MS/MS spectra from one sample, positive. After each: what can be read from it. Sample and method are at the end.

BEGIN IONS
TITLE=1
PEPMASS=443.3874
443.382 40
441.336 56
427.354 33 C29H47O2+ loss of CH4
426.379 16
426.319 15
425.378 25 C30H49O+ loss of H2O
425.337 23
391.338 15 C29H43+ loss of CH8O2
275.275 16 C20H35+
267.173 16
225.124 15
217.194 26 C16H25+
203.177 20
201.165 15 C15H21+
191.179 18 C14H23+
191.106 22 C12H15O2+
187.148 18 C14H19+
181.148 22
179.107 15 C11H15O2+
176.153 20
175.147 21 C13H19+
174.135 20
173.135 15
167.108 15
163.150 25
161.131 38 C12H17+
159.118 24
149.137 23
147.116 22 C11H15+
145.123 100 C8H17O2+
143.070 22
137.132 15 C10H17+
127.111 20 C8H15O+
125.132 31 C9H17+
119.085 21 C9H11+
100.089 23
END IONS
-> Best ion formula, uncertain: C30H51O2+. RT 7.3 min.
Structure candidates for C30H50O2 [M+H]+, most likely first: Betulin, C=C(C)C1CCC2(CO)CCC3(C)C(CCC4C5(C)CCC(O)C(C)(C)C5CCC43C)C12, p=6%; Calenduladiol, C=C(C)C1CCC2(C)C(O)CC3(C)C(CCC4C5(C)CCC(O)C(C)(C)C5CCC43C)C12, p=5%; Cycloart-22-ene-3,25-diol, CC(C=CCC(C)(C)O)C1CCC2(C)C3CCC4C(C)(C)C(O)CCC45CC35CCC12C, p=4%; not listed, p=85%

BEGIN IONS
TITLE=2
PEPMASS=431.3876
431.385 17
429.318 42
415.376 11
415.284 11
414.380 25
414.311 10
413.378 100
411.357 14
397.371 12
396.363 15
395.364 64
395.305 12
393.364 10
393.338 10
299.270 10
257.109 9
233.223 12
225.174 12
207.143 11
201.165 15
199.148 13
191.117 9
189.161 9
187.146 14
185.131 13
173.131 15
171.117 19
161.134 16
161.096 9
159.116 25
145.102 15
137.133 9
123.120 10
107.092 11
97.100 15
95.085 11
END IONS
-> Best ion formula, uncertain: C29H51O2+. RT 7.1 min.

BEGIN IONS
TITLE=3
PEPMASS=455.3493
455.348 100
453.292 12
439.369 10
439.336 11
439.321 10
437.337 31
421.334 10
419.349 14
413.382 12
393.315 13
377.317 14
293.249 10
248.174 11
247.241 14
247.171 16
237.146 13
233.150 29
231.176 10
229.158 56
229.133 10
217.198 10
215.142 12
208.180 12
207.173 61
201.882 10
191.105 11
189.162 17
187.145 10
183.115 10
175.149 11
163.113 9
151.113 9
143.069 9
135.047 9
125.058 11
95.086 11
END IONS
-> Formula candidates: C28H48NaO3+ (score 0.13, explains 92%). Neutral losses: H2O to 437.337. Small ions: 163.113 C11H15O+, 95.086 C7H11+. RT 7.2 min.

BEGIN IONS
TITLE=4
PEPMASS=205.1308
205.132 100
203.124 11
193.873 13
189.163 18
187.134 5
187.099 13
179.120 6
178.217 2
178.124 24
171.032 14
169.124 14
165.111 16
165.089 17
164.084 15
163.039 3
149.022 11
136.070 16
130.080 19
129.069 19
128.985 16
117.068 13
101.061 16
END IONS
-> Best ion formula, uncertain: C10H18N2NaO+. Another ion of the same compound would help confirm this. RT 7.2 min.

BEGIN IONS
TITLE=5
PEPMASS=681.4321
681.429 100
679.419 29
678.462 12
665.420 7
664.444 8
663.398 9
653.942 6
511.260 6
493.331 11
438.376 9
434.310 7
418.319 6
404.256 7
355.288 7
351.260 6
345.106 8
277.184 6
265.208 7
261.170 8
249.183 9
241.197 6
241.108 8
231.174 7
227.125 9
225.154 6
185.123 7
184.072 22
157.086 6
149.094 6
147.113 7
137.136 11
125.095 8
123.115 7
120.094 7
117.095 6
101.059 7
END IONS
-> Small ions: 157.086 C8H13O3+. RT 7.1 min.

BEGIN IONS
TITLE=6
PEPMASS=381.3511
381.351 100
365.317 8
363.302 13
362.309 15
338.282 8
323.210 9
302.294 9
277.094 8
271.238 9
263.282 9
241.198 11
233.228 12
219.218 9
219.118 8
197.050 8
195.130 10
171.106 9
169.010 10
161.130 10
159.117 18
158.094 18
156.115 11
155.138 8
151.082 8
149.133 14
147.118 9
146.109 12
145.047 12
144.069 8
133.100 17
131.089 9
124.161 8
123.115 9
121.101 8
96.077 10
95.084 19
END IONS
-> Best ion formula, uncertain: C28H45+. A better scan would help confirm this. RT 7.2 min.

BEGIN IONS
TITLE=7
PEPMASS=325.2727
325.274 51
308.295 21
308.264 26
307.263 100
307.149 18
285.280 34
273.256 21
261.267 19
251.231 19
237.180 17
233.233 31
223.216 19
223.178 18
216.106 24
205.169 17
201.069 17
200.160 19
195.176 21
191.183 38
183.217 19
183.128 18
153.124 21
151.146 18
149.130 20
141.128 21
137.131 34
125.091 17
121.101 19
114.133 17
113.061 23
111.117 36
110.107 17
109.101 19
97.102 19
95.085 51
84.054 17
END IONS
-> Best ion formula, uncertain: C20H37O3+. Some main peaks are unassigned, so the spectrum may be mixed. RT 7.2 min.

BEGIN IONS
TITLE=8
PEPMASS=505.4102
503.340 8
489.354 5
486.334 5
465.336 5
385.310 5
367.273 5
349.250 5
325.211 5
299.257 4 C18H35O3+
293.210 7
275.207 5
251.196 4
250.112 4
236.171 4
235.127 4
233.170 6
217.184 6
207.136 4
205.132 4
204.166 5
187.140 4
181.086 4 C10H13O3+
177.091 7 C11H13O2+
175.133 11 C9H19O3+
175.108 4
166.126 13
165.094 4
159.078 4
153.089 5
146.125 15
145.123 100 C8H17O2+
137.134 8
137.107 12
117.090 15 C6H13O2+
108.085 11
95.051 4
END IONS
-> Best ion formula, uncertain: C28H57O7+. RT 7.2 min.

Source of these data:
Listed for the study as a whole: Homo sapiens, environmental samples
Instrument: maXis
Preparation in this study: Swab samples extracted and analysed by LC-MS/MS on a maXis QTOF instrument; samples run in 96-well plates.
Sample: material: house floor surface
Project: Amazon skin and environmental samples
